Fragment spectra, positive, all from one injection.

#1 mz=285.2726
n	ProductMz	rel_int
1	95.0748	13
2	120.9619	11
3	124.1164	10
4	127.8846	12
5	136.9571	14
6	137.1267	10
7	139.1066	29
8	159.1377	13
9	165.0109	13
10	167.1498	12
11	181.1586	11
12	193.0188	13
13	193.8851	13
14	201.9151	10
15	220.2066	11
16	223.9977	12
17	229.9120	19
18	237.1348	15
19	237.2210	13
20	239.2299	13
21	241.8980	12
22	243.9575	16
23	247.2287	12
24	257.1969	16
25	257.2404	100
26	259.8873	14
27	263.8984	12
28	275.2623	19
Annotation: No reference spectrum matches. Formula: undetermined. Losses from the precursor: C2H4 to 257.2404, C2H6O to 239.2299. Retention time: 15.0 min.

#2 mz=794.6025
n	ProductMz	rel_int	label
1	124.9978	4
2	184.0730	100	C5H15NO4P+
3	185.0755	4
4	792.5762	10
5	794.6091	19	C46H85NO7P+ precursor
Annotation: Tentative composition C46H85NO7P+. Likely class: Glycerophospholipids. Retention time: 12.8 min.

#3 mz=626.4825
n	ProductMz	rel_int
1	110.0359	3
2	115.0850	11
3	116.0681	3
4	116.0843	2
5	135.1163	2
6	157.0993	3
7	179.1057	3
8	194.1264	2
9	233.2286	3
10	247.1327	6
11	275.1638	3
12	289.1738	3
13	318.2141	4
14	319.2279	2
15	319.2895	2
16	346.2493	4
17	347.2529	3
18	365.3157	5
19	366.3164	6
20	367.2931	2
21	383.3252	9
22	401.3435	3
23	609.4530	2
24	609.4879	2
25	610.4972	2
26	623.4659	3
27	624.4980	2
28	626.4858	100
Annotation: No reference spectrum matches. Formula: undetermined. Losses from the precursor: NH3 to 609.4530. Low-mass fragments fit 135.1163 C10H15+. Retention time: 12.8 min.

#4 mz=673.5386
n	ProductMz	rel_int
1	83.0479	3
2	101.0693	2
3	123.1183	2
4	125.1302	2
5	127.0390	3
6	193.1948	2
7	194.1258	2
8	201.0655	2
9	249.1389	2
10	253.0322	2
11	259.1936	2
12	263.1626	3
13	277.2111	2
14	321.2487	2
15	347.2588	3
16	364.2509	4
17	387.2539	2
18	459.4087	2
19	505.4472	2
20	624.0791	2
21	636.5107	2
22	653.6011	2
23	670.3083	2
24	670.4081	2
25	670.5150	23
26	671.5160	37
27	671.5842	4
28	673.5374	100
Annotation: Tentative composition C42H73O6+. This scan alone may not settle the call. Retention time: 13.6 min.

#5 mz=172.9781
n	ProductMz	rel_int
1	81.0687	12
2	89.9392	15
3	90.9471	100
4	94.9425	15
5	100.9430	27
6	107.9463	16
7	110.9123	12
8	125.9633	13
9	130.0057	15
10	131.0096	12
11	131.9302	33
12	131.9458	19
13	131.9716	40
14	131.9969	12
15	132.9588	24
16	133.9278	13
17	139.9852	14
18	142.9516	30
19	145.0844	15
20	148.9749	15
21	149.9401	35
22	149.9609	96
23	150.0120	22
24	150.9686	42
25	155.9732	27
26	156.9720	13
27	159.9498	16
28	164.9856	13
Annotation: Reads as inorganic or metal-containing ion. Retention time: 15.0 min.

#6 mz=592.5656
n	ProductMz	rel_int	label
1	250.2511	10	C17H32N+
2	262.2534	100	C18H32N+
3	263.2515	15
4	264.2668	15	C18H34N+
5	280.2668	19
6	292.3006	16
7	310.3138	6
8	556.5324	5
9	571.5040	7
10	572.5122	5
11	574.5557	76	C38H72NO2+ (loss of H2O)
12	575.4697	5
13	575.5629	24
14	576.5668	9
15	589.5167	44
16	590.5255	16
Annotation: A weak lead: Cer 38:2;O2, C38H73NO3, [M+H]+. Retention time: 12.3 min.

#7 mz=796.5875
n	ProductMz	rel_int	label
1	124.9985	5
2	184.0735	100	C5H15NO4P+
3	185.0767	6
4	794.6069	13
5	796.5891	20	C45H83NO8P+ precursor
Annotation: Ion formula C45H83NO8P+; adduct and structure open. Likely class: Glycerophospholipids. This scan alone may not settle the call. Retention time: 12.2 min.

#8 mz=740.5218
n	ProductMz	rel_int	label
1	115.0766	6
2	124.9978	7
3	184.0723	100	C5H15NO4P+
4	185.0760	17
5	186.0796	21
6	203.1852	5
7	252.2682	5	C17H34N+
8	264.2437	4
9	264.2715	8
10	313.2777	27
11	314.2749	5
12	599.5044	100	C39H67O4+ (loss of C2H8NO4P)
13	600.5062	38
14	601.5034	8
15	736.5810	13
16	737.5675	14
17	738.5219	5
18	738.5583	8
19	740.5295	47
Annotation: Ion formula C41H75NO8P+; adduct and structure open. Likely class: Glycerophospholipids. This scan alone may not settle the call. Retention time: 13.1 min.

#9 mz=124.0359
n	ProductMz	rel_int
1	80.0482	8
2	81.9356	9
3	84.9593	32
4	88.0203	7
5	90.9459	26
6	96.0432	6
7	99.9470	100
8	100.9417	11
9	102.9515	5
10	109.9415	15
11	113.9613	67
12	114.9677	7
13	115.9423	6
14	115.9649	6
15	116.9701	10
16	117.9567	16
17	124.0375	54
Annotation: Reads as inorganic or metal-containing ion. Retention time: 15.0 min.

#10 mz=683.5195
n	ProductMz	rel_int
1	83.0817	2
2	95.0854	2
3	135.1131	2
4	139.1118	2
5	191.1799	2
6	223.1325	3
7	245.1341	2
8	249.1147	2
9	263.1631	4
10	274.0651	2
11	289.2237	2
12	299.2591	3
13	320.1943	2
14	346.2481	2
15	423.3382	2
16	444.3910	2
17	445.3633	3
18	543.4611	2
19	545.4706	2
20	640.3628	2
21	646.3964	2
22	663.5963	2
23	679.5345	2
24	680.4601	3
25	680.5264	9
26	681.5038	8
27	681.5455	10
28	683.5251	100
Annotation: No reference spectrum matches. Formula: undetermined. Low-mass fragments fit 139.1118 C9H15O+, 95.0854 C7H11+. Retention time: 13.5 min.

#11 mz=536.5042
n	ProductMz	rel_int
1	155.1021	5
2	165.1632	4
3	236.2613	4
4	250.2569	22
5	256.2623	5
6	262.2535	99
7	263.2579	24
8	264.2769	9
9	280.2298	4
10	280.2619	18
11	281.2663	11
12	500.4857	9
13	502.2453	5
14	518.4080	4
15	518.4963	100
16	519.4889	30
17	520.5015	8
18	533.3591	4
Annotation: Ion formula C34H66NO3+; adduct and structure open. This scan alone may not settle the call. Retention time: 13.2 min.

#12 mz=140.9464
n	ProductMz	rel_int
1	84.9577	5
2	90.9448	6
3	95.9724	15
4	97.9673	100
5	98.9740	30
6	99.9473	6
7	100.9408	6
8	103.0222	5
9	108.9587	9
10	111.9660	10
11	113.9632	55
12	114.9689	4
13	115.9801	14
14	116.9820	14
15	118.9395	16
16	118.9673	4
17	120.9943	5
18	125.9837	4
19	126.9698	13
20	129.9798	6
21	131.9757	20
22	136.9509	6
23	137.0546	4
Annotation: Reads as inorganic or metal-containing ion. Retention time: 15.0 min.

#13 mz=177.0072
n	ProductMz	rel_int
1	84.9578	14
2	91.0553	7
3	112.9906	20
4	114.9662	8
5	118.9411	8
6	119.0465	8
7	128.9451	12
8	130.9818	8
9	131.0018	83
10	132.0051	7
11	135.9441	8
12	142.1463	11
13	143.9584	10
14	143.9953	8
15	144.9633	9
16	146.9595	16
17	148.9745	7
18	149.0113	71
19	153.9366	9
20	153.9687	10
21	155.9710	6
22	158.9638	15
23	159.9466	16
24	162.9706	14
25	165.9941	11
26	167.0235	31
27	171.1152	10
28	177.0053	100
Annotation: Reads as metal adduct ion. This scan alone may not settle the call. Retention time: 14.8 min.

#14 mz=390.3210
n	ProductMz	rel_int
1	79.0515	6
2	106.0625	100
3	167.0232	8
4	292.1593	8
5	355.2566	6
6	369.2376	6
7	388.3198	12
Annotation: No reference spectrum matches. Formula candidates: C21H44NO5+ 0.13. Retention time: 13.4 min.

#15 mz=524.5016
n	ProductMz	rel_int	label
1	238.2577	5
2	239.2549	8
3	250.2527	78	C17H32N+
4	251.2500	10
5	252.2636	5
6	264.2155	5
7	264.2636	45
8	265.1924	5
9	265.2737	16
10	268.2646	12
11	269.2634	5
12	282.2744	6
13	488.4904	6
14	491.5311	4
15	506.4932	100	C33H64NO2+ (loss of H2O)
16	507.5023	32
17	508.5068	7
18	522.5956	4
Annotation: C33H66NO3+; most likely C33H65NO3 as [M+H]+. No structure assigned. This scan alone may not settle the call. Retention time: 13.5 min.

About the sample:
Sample origin: Mus musculus
Acquired on: maXis
Preparation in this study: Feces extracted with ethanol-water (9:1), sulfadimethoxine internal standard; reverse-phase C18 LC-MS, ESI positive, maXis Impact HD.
Sample: material: feces; time: 11 months; extract: ethanol-water (9:1); genotype: Iga knockout; health: NASH, HCC, no IgA; antibiotics: none; method: reverse phase C18, ESI positive, maXis Impact HD; treatment: high-fat diet; strain: C57Bl/6
Project: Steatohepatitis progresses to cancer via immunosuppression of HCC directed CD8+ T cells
